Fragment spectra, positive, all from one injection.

{"id": "S1", "precursor_mz": 930.7673, "mzs": [151.1535, 279.2327, 503.6776, 599.5088, 600.5124, 615.5034, 616.4858, 616.5114, 633.4991, 895.7307], "intensities": [228, 175, 240, 692, 999, 574, 240, 233, 161, 173], "ann": ["", "C18H31O2+", "", "", "C39H68O4+•", "", "", "C35H70NO7+", "C38H67NO6+•", ""]}
Call: Ion formula C57H104NO8+; adduct and structure open. This scan alone may not settle the call. RT 6.1 min. CE 20.

{"id": "S2", "precursor_mz": 930.7673, "mzs": [279.2280, 280.2292, 599.5057, 600.4871, 615.4565, 615.4959, 615.5296, 616.4951, 633.5072, 895.7233], "intensities": [267, 444, 999, 201, 283, 779, 245, 357, 252, 188], "ann": ["", "", "C39H67O4+", "C34H66NO7+", "", "C39H67O5+", "", "C38H66NO5+", "C39H69O6+", ""]}
Call: Ion formula C57H104NO8+; adduct and structure open. Class: Glycerolipids. This scan alone may not settle the call. RT 6.1 min. CE 20.

{"id": "S3", "precursor_mz": 930.7699, "mzs": [279.2323, 337.2719, 599.5034, 600.5094, 615.4811, 615.5040, 616.4899, 616.5330, 895.7442, 896.7252], "intensities": [257, 251, 999, 339, 304, 634, 339, 115, 135, 148], "ann": ["C18H31O2+", "C21H37O3+", "C39H67O4+", "", "C35H67O8+", "", "", "C39H70NO4+", "C57H99O7+ (loss of H2O + NH3)", ""]}
Call: Best ion formula, uncertain: C57H104NO8+. RT 6.1 min. CE 20.

{"id": "S4", "precursor_mz": 856.6992, "mzs": [109.1047, 111.1164, 147.1221, 203.1751, 215.1750, 229.1890, 287.2811, 397.3289, 397.3835, 398.3854], "intensities": [59, 216, 53, 51, 49, 65, 59, 57, 999, 316], "ann": ["", "C8H15+", "", "", "", "", "", "C24H45O4+", "C29H49+", ""]}
Call: [M+NH4]+ of C53H90O7; probably CCCCCC=CCC=CCCCCCCCC(=O)OCC1OC(OC2CCC3(C)C(=CCC4C3CCC3(C)C(C(C)CCC(CC)C(C)C)CCC43)C2)C(O)C(O)C1O or a near isomer. RT 6.1 min. CE 20.
Possible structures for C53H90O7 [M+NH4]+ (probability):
- CCCCCC=CCC=CCCCCCCCC(=O)OCC1OC(OC2CCC3(C)C(=CCC4C3CCC3(C)C(C(C)CCC(CC)C(C)C)CCC43)C2)C(O)C(O)C1O: 0.44
- CCCCCCCCCC=CCCCCCCCC(=O)OCC1OC(OC2CCC3(C)C(=CCC4C3CCC3(C)C(C(C)C=CC(C)C(C)C)CCC43)C2)C(O)C(O)C1O: 0.03
- other: 0.53

{"id": "S5", "precursor_mz": 856.6992, "mzs": [135.1196, 147.1110, 175.1468, 397.3844, 398.3773, 398.3955, 407.2718], "intensities": [44, 67, 64, 999, 195, 320, 46], "ann": ["", "", "", "C29H49+", "C28H48N+", "", "C31H35+"]}
Call: [M+NH4]+ of C53H90O7; probably CCCCCC=CCC=CCCCCCCCC(=O)OCC1OC(OC2CCC3(C)C(=CCC4C3CCC3(C)C(C(C)CCC(CC)C(C)C)CCC43)C2)C(O)C(O)C1O or a near isomer. RT 6.1 min. CE 20.
Possible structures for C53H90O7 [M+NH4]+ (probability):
- CCCCCC=CCC=CCCCCCCCC(=O)OCC1OC(OC2CCC3(C)C(=CCC4C3CCC3(C)C(C(C)CCC(CC)C(C)C)CCC43)C2)C(O)C(O)C1O: 0.47
- CCCCCCCCCC=CCCCCCCCC(=O)OCC1OC(OC2CCC3(C)C(=CCC4C3CCC3(C)C(C(C)C=CC(C)C(C)C)CCC43)C2)C(O)C(O)C1O: 0.05
- CCCCCCC=CCC=CCCCCCCCC(=O)OCC1OC(OC2CCC3(C)C(=CCC4C3CCC3(C)C(C(C)CCC(C)C(C)C)CCC43)C2)C(O)C(O)C1O: 0.05
- CCCCCC=CCC=CCCCCCCCC(=O)OC1C(O)C(CO)OC(OC2CCC3(C)C(=CCC4C3CCC3(C)C(C(C)CCC(CC)C(C)C)CCC43)C2)C1O: 0.04
- C=C(C)C(CC)CCC(C)C1CCC2C3CC=C4CC(OC5OC(COC(=O)CCCCCCCC=CCCCCCCCC)C(O)C(O)C5O)CCC4(C)C3CCC12C: 0.04
- other: 0.35

{"id": "S6", "precursor_mz": 856.7039, "mzs": [147.1199, 161.1319, 189.1641, 261.2625, 285.2566, 315.2559, 389.9184, 397.3814, 398.3861, 856.7061], "intensities": [57, 88, 48, 52, 64, 80, 62, 999, 270, 62], "ann": ["", "C12H17+", "C14H21+", "", "C21H33+", "", "", "C29H49+", "", "C53H94NO7+ precursor"]}
Call: Ion C53H94NO7+, likely [M+NH4]+ of C53H90O7; structure open. Class: Steroids and steroid derivatives. RT 6.2 min. CE 20.
Possible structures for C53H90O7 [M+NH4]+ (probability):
- CCCCCC=CCC=CCCCCCCCC(=O)OCC1OC(OC2CCC3(C)C(=CCC4C3CCC3(C)C(C(C)CCC(CC)C(C)C)CCC43)C2)C(O)C(O)C1O: 0.30
- other: 0.70

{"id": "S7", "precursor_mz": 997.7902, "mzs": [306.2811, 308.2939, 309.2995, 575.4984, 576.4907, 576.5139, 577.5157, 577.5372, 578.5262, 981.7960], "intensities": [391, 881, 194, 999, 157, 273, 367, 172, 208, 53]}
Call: Best ion formula, uncertain: C57H108N2O9P+. The selected precursor is its M+2 isotope peak. RT 6.2 min. CE 20.

{"id": "S8", "precursor_mz": 930.7671, "mzs": [279.2309, 599.5005, 599.5189, 600.4948, 600.5178, 615.4858, 615.5120, 616.5015, 633.5068, 895.7393], "intensities": [334, 999, 391, 803, 341, 725, 838, 698, 620, 489], "ann": ["C18H31O2+", "C39H67O4+", "", "", "C35H70NO6+", "", "", "", "C39H69O6+", "C57H99O7+ (loss of H2O + NH3)"]}
Call: Best ion formula, uncertain: C57H104NO8+. This scan alone may not settle the call. RT 6.2 min. CE 20.

{"id": "S9", "precursor_mz": 980.7645, "mzs": [282.2766, 306.2793, 307.2829, 308.2939, 309.2952, 575.4984, 576.5047, 577.5177, 578.5240, 601.5161], "intensities": [44, 450, 116, 999, 201, 812, 350, 414, 222, 57], "ann": ["", "C20H36NO+", "", "C20H38NO+", "", "", "", "C37H69O4+", "C33H73NO4P+", "C39H69O4+"]}
Call: [M+H]+ of C57H106NO9P; a weak lead is CCCC=CCC=CCCCCCCCC(=O)OC(COC(=O)CCCCCCCCCCCCCCCCC)COP(=O)(O)OCCNC(=O)CCCCCCCCCC=CCCCCCC or something close to it. RT 6.2 min. CE 20.
Possible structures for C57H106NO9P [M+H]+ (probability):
- CCCCCC=CCC=CCCCCCCCC(=O)NCCOP(=O)(O)OCC(COC(=O)CCCCCCCCCCCCCCC)OC(=O)CCCCCCCC=CCCCCCCCC: 0.09
- CCCC=CCC=CCCCCCCCC(=O)OC(COC(=O)CCCCCCCCCCCCCCCCC)COP(=O)(O)OCCNC(=O)CCCCCCCCCC=CCCCCCC: 0.06
- other: 0.85

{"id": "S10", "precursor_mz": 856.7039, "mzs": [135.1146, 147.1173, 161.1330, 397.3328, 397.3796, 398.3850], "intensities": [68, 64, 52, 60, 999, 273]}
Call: Best ion formula, uncertain: C53H94NO7+. This scan alone may not settle the call. RT 6.2 min. CE 20.

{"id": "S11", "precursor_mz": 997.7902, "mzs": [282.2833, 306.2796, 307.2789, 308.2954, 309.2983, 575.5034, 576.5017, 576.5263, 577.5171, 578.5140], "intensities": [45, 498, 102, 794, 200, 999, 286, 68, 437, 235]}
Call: Ion C57H108N2O9P+, likely [M+NH4]+ of C57H104NO9P; structure open. The selected precursor is its M+2 isotope peak. RT 6.2 min. CE 20.

{"id": "S12", "precursor_mz": 930.7671, "mzs": [163.1080, 243.2205, 521.4075, 599.5069, 600.4871, 600.5306, 615.4971, 616.5085, 895.7388, 896.7539], "intensities": [198, 225, 292, 915, 221, 206, 999, 250, 595, 403], "ann": ["", "", "", "C39H67O4+", "C34H66NO7+", "", "C39H67O5+", "C39H68O5+•", "C57H99O7+ (loss of H2O + NH3)", ""]}
Call: Ion formula C57H104NO8+; adduct and structure open. Class: Glycerolipids. This scan alone may not settle the call. RT 6.2 min. CE 20.

{"id": "S13", "precursor_mz": 980.7645, "mzs": [306.2655, 306.2831, 307.2876, 308.2950, 309.3023, 575.5040, 576.5074, 577.5007, 577.5228, 578.5258], "intensities": [284, 469, 138, 999, 157, 792, 305, 230, 450, 228], "ann": ["C16H36NO4+", "", "", "C20H38NO+", "", "C37H67O4+", "", "", "", ""]}
Call: [M+H]+ of C57H106NO9P; a weak lead is CCCC=CCC=CCCCCCCCC(=O)OC(COC(=O)CCCCCCCCCCCCCCCCC)COP(=O)(O)OCCNC(=O)CCCCCCCCCC=CCCCCCC or something close to it. Class: Glycerophospholipids. RT 6.2 min. CE 20.
Possible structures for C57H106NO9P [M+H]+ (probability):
- CCCCCC=CCC=CCCCCCCCC(=O)NCCOP(=O)(O)OCC(COC(=O)CCCCCCCCCCCCCCC)OC(=O)CCCCCCCC=CCCCCCCCC: 0.09
- CCCC=CCC=CCCCCCCCC(=O)OC(COC(=O)CCCCCCCCCCCCCCCCC)COP(=O)(O)OCCNC(=O)CCCCCCCCCC=CCCCCCC: 0.06
- other: 0.85

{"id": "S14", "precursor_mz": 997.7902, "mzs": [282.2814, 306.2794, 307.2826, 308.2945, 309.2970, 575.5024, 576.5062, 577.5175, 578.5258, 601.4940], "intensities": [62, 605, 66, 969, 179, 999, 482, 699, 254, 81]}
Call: [M+NH4]+ of C57H104NO9P; a weak lead is CCCCCC=CCC=CCCCCCCCCCC(=O)OCC(COP(=O)(O)OCCNC(=O)CCCCCCCC=CCC=CCCCCC)OC(=O)CCCCCCCCCCCCC or something close to it. The selected precursor is its M+2 isotope peak. RT 6.2 min. CE 20.

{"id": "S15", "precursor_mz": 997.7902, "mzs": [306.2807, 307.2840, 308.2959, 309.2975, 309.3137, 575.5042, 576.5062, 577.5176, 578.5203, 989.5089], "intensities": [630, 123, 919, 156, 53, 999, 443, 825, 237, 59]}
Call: [M+NH4]+ of C57H104NO9P; a weak lead is CCCCCC=CCC=CCCCCCCCCCC(=O)OCC(COP(=O)(O)OCCNC(=O)CCCCCCCC=CCC=CCCCCC)OC(=O)CCCCCCCCCCCCC or something close to it. The selected precursor is its M+2 isotope peak. RT 6.2 min. CE 20.

{"id": "S16", "precursor_mz": 856.6978, "mzs": [135.1168, 147.1209, 161.1358, 201.1616, 397.3838, 398.3645, 398.3804], "intensities": [52, 67, 66, 42, 999, 112, 339], "ann": ["C10H15+", "", "", "", "C29H49+", "C24H48NO3+", "C28H48N+"]}
Call: Best ion formula, uncertain: C53H94NO7+. Class: Steroids and steroid derivatives. RT 6.2 min. CE 20.

{"id": "S17", "precursor_mz": 980.7645, "mzs": [306.2810, 307.2943, 308.2938, 308.3083, 309.2990, 575.4922, 575.5187, 576.5023, 577.5161, 578.5243], "intensities": [880, 195, 999, 296, 382, 837, 632, 477, 935, 237], "ann": ["C20H36NO+", "", "C20H38NO+", "", "", "", "C34H72O4P+", "", "C37H69O4+", "C33H73NO4P+"]}
Call: [M+H]+ of C57H106NO9P; a weak lead is CCCC=CCC=CCCCCCCCC(=O)OC(COC(=O)CCCCCCCCCCCCCCCCC)COP(=O)(O)OCCNC(=O)CCCCCCCCCC=CCCCCCC or something close to it. Class: Glycerophospholipids. RT 6.2 min. CE 20.
Possible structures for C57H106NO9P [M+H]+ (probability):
- CCCCCC=CCC=CCCCCCCCC(=O)NCCOP(=O)(O)OCC(COC(=O)CCCCCCCCCCCCCCC)OC(=O)CCCCCCCC=CCCCCCCCC: 0.09
- CCCC=CCC=CCCCCCCCC(=O)OC(COC(=O)CCCCCCCCCCCCCCCCC)COP(=O)(O)OCCNC(=O)CCCCCCCCCC=CCCCCCC: 0.06
- other: 0.85

{"id": "S18", "precursor_mz": 980.7637, "mzs": [306.2813, 307.2880, 308.2936, 309.2981, 575.4774, 575.5020, 576.4946, 576.5299, 577.5156, 578.5131], "intensities": [859, 241, 977, 216, 337, 999, 271, 97, 788, 276], "ann": ["C20H36NO+", "", "C20H38NO+", "", "C33H68O5P+", "C37H67O4+", "", "", "C37H69O4+", "C36H68NO4+"]}
Call: [M+H]+ of C57H106NO9P; a weak lead is CCCC=CCC=CCCCCCCCC(=O)OC(COC(=O)CCCCCCCCCCCCCCCCC)COP(=O)(O)OCCNC(=O)CCCCCCCCCC=CCCCCCC or something close to it. RT 6.2 min. CE 20.
Possible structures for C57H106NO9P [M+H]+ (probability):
- CCCCCC=CCC=CCCCCCCCC(=O)NCCOP(=O)(O)OCC(COC(=O)CCCCCCCCCCCCCCC)OC(=O)CCCCCCCC=CCCCCCCCC: 0.09
- CCCC=CCC=CCCCCCCCC(=O)OC(COC(=O)CCCCCCCCCCCCCCCCC)COP(=O)(O)OCCNC(=O)CCCCCCCCCC=CCCCCCC: 0.06
- other: 0.85

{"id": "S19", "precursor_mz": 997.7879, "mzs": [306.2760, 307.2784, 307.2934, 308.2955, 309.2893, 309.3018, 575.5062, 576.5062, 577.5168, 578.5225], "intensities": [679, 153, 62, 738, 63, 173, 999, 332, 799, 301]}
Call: [M+NH4]+ of C57H104NO9P; a weak lead is CCCCCC=CCC=CCCCCCCCCCC(=O)OCC(COP(=O)(O)OCCNC(=O)CCCCCCCC=CCC=CCCCCC)OC(=O)CCCCCCCCCCCCC or something close to it. The selected precursor is its M+2 isotope peak. RT 6.2 min. CE 20.

{"id": "S20", "precursor_mz": 856.6987, "mzs": [121.1027, 147.1207, 161.1332, 175.1503, 243.2143, 397.3826, 398.3842, 424.3145], "intensities": [46, 57, 62, 66, 60, 999, 372, 83], "ann": ["", "", "C12H17+", "", "", "C29H49+", "", ""]}
Call: [M+NH4]+ of C53H90O7; a weak lead is CCCCCCC=CCC=CCCCCCCCC(=O)OCC1OC(OC2CCC3(C)C(=CCC4C3CCC3(C)C(C(C)CCC(C)C(C)C)CCC43)C2)C(O)C(O)C1O or something close to it. RT 6.2 min. CE 20.
Possible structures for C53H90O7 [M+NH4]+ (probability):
- CCCCCCC=CCC=CCCCCCCC(=O)OCC1OC(OC2CCC3(C)C(=CCC4C3CCC3(C)C(C(C)CCC(CC)C(C)C)CCC43)C2)C(O)C(O)C1O: 0.27
- CCCCCC=CCC=CCCCCCCCC(=O)OC1C(O)C(CO)OC(OC2CCC3(C)C(=CCC4C3CCC3(C)C(C(C)CCC(CC)C(C)C)CCC43)C2)C1O: 0.13
- CCCCCCC=CCC=CCCCCCCCC(=O)OCC1OC(OC2CCC3(C)C(=CCC4C3CCC3(C)C(C(C)CCC(C)C(C)C)CCC43)C2)C(O)C(O)C1O: 0.05
- other: 0.55

{"id": "S21", "precursor_mz": 980.7637, "mzs": [306.2770, 308.2928, 309.2827, 309.3031, 575.4835, 575.5134, 576.4723, 576.5060, 577.5125, 578.5244], "intensities": [551, 999, 106, 203, 329, 363, 171, 267, 748, 178], "ann": ["C20H36NO+", "C20H38NO+", "", "", "", "C34H72O4P+", "C32H67NO5P+", "", "", "C33H73NO4P+"]}
Call: Best ion formula, uncertain: C57H107NO9P+. RT 6.2 min. CE 20.
Possible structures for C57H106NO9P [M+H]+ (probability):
- CCCCCC=CCC=CCCCCCCCC(=O)NCCOP(=O)(O)OCC(COC(=O)CCCCCCCCCCCCCCC)OC(=O)CCCCCCCC=CCCCCCCCC: 0.20
- CCCCC=CCCCCCCCC(=O)OC(COC(=O)CCCCCCCCCCCCCCCCCCC)COP(=O)(O)OCCNC(=O)CCCCCCCC=CCC=CCCCCC: 0.05
- other: 0.75

{"id": "S22", "precursor_mz": 997.7901, "mzs": [306.2778, 308.2950, 309.2974, 575.4984, 575.5224, 576.5004, 577.5156, 578.5178, 579.5222, 981.7533], "intensities": [814, 858, 240, 963, 294, 418, 999, 307, 130, 128], "ann": ["C20H36NO+", "C20H38NO+", "", "", "C34H71O6+", "", "", "", "", ""]}
Call: Best ion formula, uncertain: C57H110N2O9P+. RT 6.2 min. CE 20.

{"id": "S23", "precursor_mz": 856.7035, "mzs": [147.1176, 161.1342, 203.1906, 229.1968, 397.3812, 398.3671, 398.3847, 407.2800], "intensities": [85, 43, 40, 89, 999, 108, 223, 138], "ann": ["C11H15+", "", "", "", "C29H49+", "", "", "C24H39O5+"]}
Call: [M+NH4]+ of C53H90O7; a weak lead is CCCCCCC=CCC=CCCCCCCC(=O)OCC1OC(OC2CCC3(C)C(=CCC4C3CCC3(C)C(C(C)CCC(CC)C(C)C)CCC43)C2)C(O)C(O)C1O or something close to it. Class: Steroids and steroid derivatives. This scan alone may not settle the call. RT 6.2 min. CE 20.
Possible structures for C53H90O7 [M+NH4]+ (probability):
- CCCCCC=CCC=CCCCCCCCC(=O)OCC1OC(OC2CCC3(C)C(=CCC4C3CCC3(C)C(C(C)CCC(CC)C(C)C)CCC43)C2)C(O)C(O)C1O: 0.30
- CCCCCCC=CCC=CCCCCCCC(=O)OCC1OC(OC2CCC3(C)C(=CCC4C3CCC3(C)C(C(C)CCC(CC)C(C)C)CCC43)C2)C(O)C(O)C1O: 0.12
- CCCCCCC=CCC=CCCCCCCCC(=O)OCC1OC(OC2CCC3(C)C(=CCC4C3CCC3(C)C(C(C)CCC(C)C(C)C)CCC43)C2)C(O)C(O)C1O: 0.03
- other: 0.55

{"id": "S24", "precursor_mz": 980.7643, "mzs": [306.2742, 306.2870, 307.2768, 308.2797, 308.2944, 309.2929, 575.5018, 576.5085, 577.5179, 578.5229], "intensities": [392, 627, 102, 329, 935, 163, 999, 513, 902, 351], "ann": ["", "", "", "", "C20H38NO+", "", "C37H67O4+", "C33H71NO4P+", "C37H69O4+", ""]}
Call: [M+H]+ of C57H106NO9P; a weak lead is CCCC=CCC=CCCCCCCCC(=O)OC(COC(=O)CCCCCCCCCCCCCCCCC)COP(=O)(O)OCCNC(=O)CCCCCCCCCC=CCCCCCC or something close to it. RT 6.2 min. CE 20.
Possible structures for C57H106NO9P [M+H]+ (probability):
- CCCCCC=CCC=CCCCCCCCC(=O)NCCOP(=O)(O)OCC(COC(=O)CCCCCCCCCCCCCCC)OC(=O)CCCCCCCC=CCCCCCCCC: 0.09
- CCCC=CCC=CCCCCCCCC(=O)OC(COC(=O)CCCCCCCCCCCCCCCCC)COP(=O)(O)OCCNC(=O)CCCCCCCCCC=CCCCCCC: 0.06
- other: 0.85

{"id": "S25", "precursor_mz": 997.7901, "mzs": [306.2806, 307.2841, 308.2965, 309.2883, 309.3040, 362.9743, 575.5020, 576.5048, 577.5174, 578.5194], "intensities": [760, 148, 887, 76, 184, 49, 999, 368, 875, 438], "ann": ["C20H36NO+", "", "C20H38NO+", "C19H37N2O+", "", "", "", "", "", ""]}
Call: [M+NH4]+ of C57H106NO9P; a weak lead is CCCC=CCC=CCCCCCCCC(=O)OC(COC(=O)CCCCCCCCCCCCCCCCC)COP(=O)(O)OCCNC(=O)CCCCCCCCCC=CCCCCCC or something close to it. This ion alone may not settle the call. RT 6.2 min. CE 20.

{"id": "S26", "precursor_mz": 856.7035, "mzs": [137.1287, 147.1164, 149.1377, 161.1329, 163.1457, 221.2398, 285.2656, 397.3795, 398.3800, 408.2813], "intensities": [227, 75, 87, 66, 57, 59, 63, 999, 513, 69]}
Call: Best ion formula, uncertain: C53H94NO7+. RT 6.2 min. CE 20.

{"id": "S27", "precursor_mz": 980.7643, "mzs": [306.2808, 307.2744, 308.2952, 309.2884, 309.3103, 325.9889, 575.5026, 576.5271, 577.5233, 578.5181], "intensities": [799, 136, 999, 87, 184, 222, 829, 180, 562, 479], "ann": ["C20H36NO+", "", "C20H38NO+", "", "", "", "C37H67O4+", "", "", ""]}
Call: [M+H]+ of C57H106NO9P; a weak lead is CCCC=CCC=CCCCCCCCC(=O)OC(COC(=O)CCCCCCCCCCCCCCCCC)COP(=O)(O)OCCNC(=O)CCCCCCCCCC=CCCCCCC or something close to it. RT 6.2 min. CE 20.
Possible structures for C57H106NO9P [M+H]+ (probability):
- CCCCCC=CCC=CCCCCCCCC(=O)NCCOP(=O)(O)OCC(COC(=O)CCCCCCCCCCCCCCC)OC(=O)CCCCCCCC=CCCCCCCCC: 0.09
- CCCC=CCC=CCCCCCCCC(=O)OC(COC(=O)CCCCCCCCCCCCCCCCC)COP(=O)(O)OCCNC(=O)CCCCCCCCCC=CCCCCCC: 0.06
- other: 0.85

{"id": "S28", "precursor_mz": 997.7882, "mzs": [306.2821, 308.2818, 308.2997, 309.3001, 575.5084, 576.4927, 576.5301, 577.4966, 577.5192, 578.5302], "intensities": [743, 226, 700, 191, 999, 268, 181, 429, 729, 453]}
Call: Best ion formula, uncertain: C57H110N2O9P+. This ion alone may not settle the call. RT 6.2 min. CE 20.

{"id": "S29", "precursor_mz": 818.6830, "mzs": [161.1340, 175.1521, 189.1680, 217.1978, 383.3682, 384.3498, 384.3776, 401.3025], "intensities": [45, 55, 44, 85, 999, 52, 158, 53], "ann": ["", "", "", "", "C28H47+", "C23H46NO3+", "C28H48+•", "C26H41O3+"]}
Call: [M+NH4]+ of C50H88O7; a weak lead is CCCCCCCCCCCCCCCC(=O)OCC1OC(OC2CCC3(C)C(=CCC4C3CCC3(C)C(C(C)CCC(C)C(C)C)CCC43)C2)C(O)C(O)C1O or something close to it. Class: Steroids and steroid derivatives. RT 6.2 min. CE 20.
Possible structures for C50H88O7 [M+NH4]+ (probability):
- CCCCCCCCCCCCCCCC(=O)OCC1OC(OC2CCC3(C)C(=CCC4C3CCC3(C)C(C(C)CCC(C)C(C)C)CCC43)C2)C(O)C(O)C1O: 0.53
- other: 0.47

{"id": "S30", "precursor_mz": 997.7882, "mzs": [306.2664, 306.2808, 307.2837, 308.2901, 308.3074, 309.3019, 575.5079, 576.5020, 577.5074, 578.5207], "intensities": [180, 906, 150, 623, 160, 157, 742, 232, 999, 346], "ann": ["", "C20H36NO+", "", "", "", "", "", "", "", ""]}
Call: Best ion formula, uncertain: C57H110N2O9P+. This ion alone may not settle the call. RT 6.2 min. CE 20.

{"id": "S31", "precursor_mz": 818.6833, "mzs": [136.1210, 147.1153, 149.1324, 155.9072, 161.1301, 203.1832, 243.2061, 383.3669, 384.3751, 385.3676], "intensities": [55, 42, 40, 46, 41, 41, 59, 999, 212, 42], "ann": ["", "", "C11H17+", "", "", "", "", "C28H47+", "C28H48+•", "C24H49O3+"]}
Call: [M+NH4]+ of C50H88O7; a weak lead is CCCCCCCCCCCCCCCC(=O)OCC1OC(OC2CCC3(C)C(=CCC4C3CCC3(C)C(C(C)CCC(C)C(C)C)CCC43)C2)C(O)C(O)C1O or something close to it. Class: Steroids and steroid derivatives. RT 6.3 min. CE 20.
Possible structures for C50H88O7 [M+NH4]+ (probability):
- CCCCCCCCCCCCCCCC(=O)OCC1OC(OC2CCC3(C)C(=CCC4C3CCC3(C)C(C(C)CCC(C)C(C)C)CCC43)C2)C(O)C(O)C1O: 0.67
- CCCCCCCCCCCCCCCCC(=O)OCC1OC(OC2CCC3(C)C(=CCC4C3CCC3(C)C(C(C)CCCC(C)C)CCC43)C2)C(O)C(O)C1O: 0.06
- other: 0.27

{"id": "S32", "precursor_mz": 818.6833, "mzs": [135.1196, 147.1190, 148.1168, 161.1231, 175.1452, 383.3657, 384.3696, 384.3828, 401.2600, 401.2887], "intensities": [60, 125, 61, 91, 77, 999, 257, 99, 96, 112], "ann": ["", "", "", "", "", "C28H47+", "", "C24H50NO2+", "", "C22H41O6+"]}
Call: Ion C50H92NO7+, likely [M+NH4]+ of C50H88O7; structure open. This scan alone may not settle the call. RT 6.3 min. CE 20.
Possible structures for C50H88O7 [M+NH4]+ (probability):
- CCCCCCCCCCCCCCCC(=O)OCC1OC(OC2CCC3(C)C(=CCC4C3CCC3(C)C(C(C)CCC(C)C(C)C)CCC43)C2)C(O)C(O)C1O: 0.30
- CCCCCCCCCCCCCCCCC(=O)OCC1OC(OC2CCC3(C)C(=CCC4C3CCC3(C)C(C(C)CCCC(C)C)CCC43)C2)C(O)C(O)C1O: 0.05
- other: 0.65

{"id": "S33", "precursor_mz": 832.6979, "mzs": [133.1064, 135.1181, 147.1167, 161.1312, 261.2570, 397.3828, 398.3205, 398.3849, 401.2893, 832.7083], "intensities": [49, 46, 57, 64, 99, 999, 108, 360, 126, 45], "ann": ["", "", "C11H15+", "", "C19H33+", "C29H49+", "C27H42O2+•", "", "C22H41O6+", "C51H94NO7+ precursor"]}
Call: [M+NH4]+ of C51H90O7; a weak lead is Sitoindoside I, CCCCCCCCCCCCCCCC(=O)OCC1OC(OC2CCC3(C)C(=CCC4C3CCC3(C)C(C(C)CCC(CC)C(C)C)CCC43)C2)C(O)C(O)C1O or something close to it. RT 6.4 min. CE 20.
Possible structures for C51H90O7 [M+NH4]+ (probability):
- Sitoindoside I, CCCCCCCCCCCCCCCC(=O)OCC1OC(OC2CCC3(C)C(=CCC4C3CCC3(C)C(C(C)CCC(CC)C(C)C)CCC43)C2)C(O)C(O)C1O: 0.63
- CCCCCCCCCCCCCCCC(=O)OC1C(OC2CCC3(C)C(=CCC4C3CCC3(C)C(C(C)CCC(CC)C(C)C)CCC43)C2)OC(CO)C(O)C1O: 0.06
- CCCCCCCCCCCCCCCC(=O)OC1C(CO)OC(OC2CCC3(C)C(=CCC4C3CCC3(C)C(C(C)CCC(CC)C(C)C)CCC43)C2)C(O)C1O: 0.05
- CCC(CCC(C)C1CCC2C3CC=C4CC(OC5OC(COC(=O)CCCCCCCCCCCCC(C)C)C(O)C(O)C5O)CCC4(C)C3CCC12C)C(C)C: 0.05
- other: 0.21

{"id": "S34", "precursor_mz": 832.6993, "mzs": [135.1104, 149.1237, 149.1310, 161.1297, 215.1735, 239.2375, 397.3809, 398.3676, 398.3859, 401.2866], "intensities": [49, 48, 73, 77, 55, 44, 999, 59, 245, 83], "ann": ["", "", "", "", "", "C16H31O+", "C29H49+", "", "", "C29H37O+"]}
Call: [M+NH4]+ of C51H90O7; probably Sitoindoside I, CCCCCCCCCCCCCCCC(=O)OCC1OC(OC2CCC3(C)C(=CCC4C3CCC3(C)C(C(C)CCC(CC)C(C)C)CCC43)C2)C(O)C(O)C1O or a near isomer. RT 6.4 min. CE 20.
Possible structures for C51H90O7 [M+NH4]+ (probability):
- Sitoindoside I, CCCCCCCCCCCCCCCC(=O)OCC1OC(OC2CCC3(C)C(=CCC4C3CCC3(C)C(C(C)CCC(CC)C(C)C)CCC43)C2)C(O)C(O)C1O: 0.80
- other: 0.20

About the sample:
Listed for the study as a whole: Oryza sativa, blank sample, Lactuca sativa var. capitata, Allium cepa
Acquired on: Waters Xevo G2 Q-Tof
Sample metadata: organism: Triticum aestivum; tissue: Endosperm; cultivar: Norin 61
Dataset: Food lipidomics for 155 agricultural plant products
